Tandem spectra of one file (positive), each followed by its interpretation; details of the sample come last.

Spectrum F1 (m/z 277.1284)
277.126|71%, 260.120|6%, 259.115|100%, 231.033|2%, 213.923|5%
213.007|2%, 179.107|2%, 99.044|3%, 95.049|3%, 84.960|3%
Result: Ion formula probably C10H22NaO7+. (p = 0.67). RT 39 s.
Fragment ions: 259.115: C10H20NaO6+; 277.126: precursor

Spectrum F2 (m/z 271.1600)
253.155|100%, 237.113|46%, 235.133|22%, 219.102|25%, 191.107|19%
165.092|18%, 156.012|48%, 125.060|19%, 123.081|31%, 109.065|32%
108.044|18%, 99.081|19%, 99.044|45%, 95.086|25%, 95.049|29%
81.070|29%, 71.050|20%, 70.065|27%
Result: By mass alone: 108.044 C6H6NO+, 71.050 C4H7O+, 70.065 C4H8N+. Often a marker: 70.065 (proline immonium); isomers are possible. RT 120 s.

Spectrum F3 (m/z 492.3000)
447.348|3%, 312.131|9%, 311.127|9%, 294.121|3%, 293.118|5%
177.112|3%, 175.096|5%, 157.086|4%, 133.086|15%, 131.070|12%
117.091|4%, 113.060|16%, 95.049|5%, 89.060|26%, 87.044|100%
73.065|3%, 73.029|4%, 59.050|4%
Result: Tentatively OCCOCCOCCOCCOCCOOCCOCCOCCOCCOCCO or a related isomer (C20H42O12, [M+NH4]+). (p = 0.52). RT 127 s.
Fragment ions: 59.050: C3H7O+; 73.029: C3H5O2+; 87.044: C4H7O2+; 89.060: C4H9O2+; 95.049: C6H7O+; 113.060: C6H9O2+; 131.070: C6H11O3+; 133.086: C6H13O3+; 157.086: C8H13O3+; 175.096: C8H15O4+
Possible structures for C20H42O12 [M+NH4]+ (probability): OCCOCCOCCOCCOCCOOCCOCCOCCOCCOCCO, p=0.19; none of these, p=0.81

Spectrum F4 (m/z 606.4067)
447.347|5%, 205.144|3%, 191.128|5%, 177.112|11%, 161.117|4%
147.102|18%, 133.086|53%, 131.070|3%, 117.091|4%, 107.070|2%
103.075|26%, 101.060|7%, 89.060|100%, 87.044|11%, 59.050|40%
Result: Likely formula C27H56O13 ([M+NH4]+, ion C27H60NO13+). (p = 0.83). RT 173 s.
Fragment ions: 59.050: C3H7O+; 87.044: C4H7O2+; 89.060: C4H9O2+; 101.060: C5H9O2+; 103.075: C5H11O2+; 117.091: C6H13O2+; 133.086: C6H13O3+; 147.102: C7H15O3+; 161.117: C8H17O3+; 177.112: C8H17O4+; 191.128: C9H19O4+
Possible structures for C27H56O13 [M+NH4]+ (probability): CCOCCOCCOCCOCCOCCOCCOCCOCCOCCOCCOCCOCCOC, p=0.07; CCCOCCOCCOCCOCCOCCOCCOCCOCCOCCOCCOCCOCCO, p=0.05; none of these, p=0.88

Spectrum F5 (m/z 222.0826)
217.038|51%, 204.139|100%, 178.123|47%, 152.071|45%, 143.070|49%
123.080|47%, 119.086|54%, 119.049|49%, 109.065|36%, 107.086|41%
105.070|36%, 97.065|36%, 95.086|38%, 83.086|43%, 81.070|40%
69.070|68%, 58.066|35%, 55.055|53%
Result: Unassigned. RT 213 s.

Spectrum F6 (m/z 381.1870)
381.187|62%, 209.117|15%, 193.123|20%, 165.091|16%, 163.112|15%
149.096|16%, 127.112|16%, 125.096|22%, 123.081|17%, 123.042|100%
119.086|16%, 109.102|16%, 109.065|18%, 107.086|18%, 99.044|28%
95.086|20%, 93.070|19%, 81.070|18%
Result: By mass alone: 163.112 C11H15O+, 149.096 C10H13O+, 127.112 C8H15O+, 125.096 C8H13O+, 123.081 C8H11O+, 119.086 C9H11+, 109.102 C8H13+, 109.065 C7H9O+, 107.086 C8H11+, 99.044 C5H7O2+, 95.086 C7H11+, 93.070 C7H9+, 81.070 C6H9+. Candidate ion formulas, none certain: C18H30NaO7+, score 0.10. RT 222 s.

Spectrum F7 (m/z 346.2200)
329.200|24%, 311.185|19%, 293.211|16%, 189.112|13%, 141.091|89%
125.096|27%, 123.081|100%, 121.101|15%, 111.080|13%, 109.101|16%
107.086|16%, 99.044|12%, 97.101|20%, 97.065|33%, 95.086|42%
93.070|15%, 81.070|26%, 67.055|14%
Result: By mass alone: 141.091 C8H13O2+, 125.096 C8H13O+, 123.081 C8H11O+, 121.101 C9H13+, 111.080 C7H11O+, 109.101 C8H13+, 107.086 C8H11+, 99.044 C5H7O2+, 97.101 C7H13+, 97.065 C6H9O+, 95.086 C7H11+, 93.070 C7H9+, 81.070 C6H9+, 67.055 C5H7+. RT 238 s.

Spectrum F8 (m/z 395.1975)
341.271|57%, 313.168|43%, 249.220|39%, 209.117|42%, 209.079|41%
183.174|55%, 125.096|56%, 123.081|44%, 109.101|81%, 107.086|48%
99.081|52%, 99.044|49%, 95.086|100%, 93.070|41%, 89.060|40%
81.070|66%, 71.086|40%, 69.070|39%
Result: By mass alone: 125.096 C8H13O+, 123.081 C8H11O+, 109.101 C8H13+, 107.086 C8H11+, 99.081 C6H11O+, 99.044 C5H7O2+, 95.086 C7H11+, 93.070 C7H9+, 89.060 C4H9O2+, 81.070 C6H9+, 71.086 C5H11+, 69.070 C5H9+. Often a marker: 89.060 (polyethylene glycol unit); isomers are possible. RT 279 s.

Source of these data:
Source: Homo sapiens
Instrument: Q Exactive
Preparation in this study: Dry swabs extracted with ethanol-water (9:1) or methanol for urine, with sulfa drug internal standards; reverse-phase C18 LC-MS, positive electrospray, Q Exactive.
Sample metadata: clinical group: healthy; extract: ethanol-water (9:1); material: arm skin; method: C18 positive ESI, Q Exactive
Title: Amerindians UrbanizationGradient
Keywords: feces, urine, skin, urban
